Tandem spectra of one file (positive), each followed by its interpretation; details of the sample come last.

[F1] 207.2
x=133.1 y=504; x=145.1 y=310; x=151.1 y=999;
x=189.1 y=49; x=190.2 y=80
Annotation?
Tentative composition C10H23O4+. A better scan would help confirm this. Elutes at 25.4 min. Collision energy 35.

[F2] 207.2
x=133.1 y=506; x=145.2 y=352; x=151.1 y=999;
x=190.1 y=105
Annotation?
Tentative composition C10H23O4+. A better scan would help confirm this. Elutes at 25.3 min. Collision energy 35.

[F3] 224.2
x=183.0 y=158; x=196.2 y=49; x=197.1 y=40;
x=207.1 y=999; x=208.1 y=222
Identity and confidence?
Likely siloxane background ion. A better scan would help confirm this. Elutes at 25.4 min. Collision energy 35.

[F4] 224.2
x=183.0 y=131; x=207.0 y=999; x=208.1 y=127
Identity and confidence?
Tentative composition C10H26NO4+. This ion alone may not settle the call. Elutes at 25.2 min. Collision energy 35.

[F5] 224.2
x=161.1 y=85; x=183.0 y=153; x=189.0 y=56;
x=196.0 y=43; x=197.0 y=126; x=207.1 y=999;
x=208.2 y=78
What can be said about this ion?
Tentative composition C10H26NO4+. This ion alone may not settle the call. Elutes at 25.3 min. Collision energy 35.

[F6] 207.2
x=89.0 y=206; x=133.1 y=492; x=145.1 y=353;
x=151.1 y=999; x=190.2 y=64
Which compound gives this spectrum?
Tentative composition C10H23O4+. A better scan would help confirm this. Elutes at 25.3 min. Collision energy 35.

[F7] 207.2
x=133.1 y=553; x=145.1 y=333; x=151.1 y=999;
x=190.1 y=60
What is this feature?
Tentative composition C10H23O4+. A better scan would help confirm this. Elutes at 25.2 min. Collision energy 35.

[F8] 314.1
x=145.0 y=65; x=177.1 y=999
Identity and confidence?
Tentative composition C18H20NO4+. A better scan would help confirm this. Elutes at 25.6 min. Collision energy 35.

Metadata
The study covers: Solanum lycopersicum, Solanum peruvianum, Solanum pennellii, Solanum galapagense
Mass spectrometer: LTQ-FT (Thermo Fisher Scientific)
Sample: organism: Solanum peruvianum; tissue: fruit; cultivar: LA0372
Dataset: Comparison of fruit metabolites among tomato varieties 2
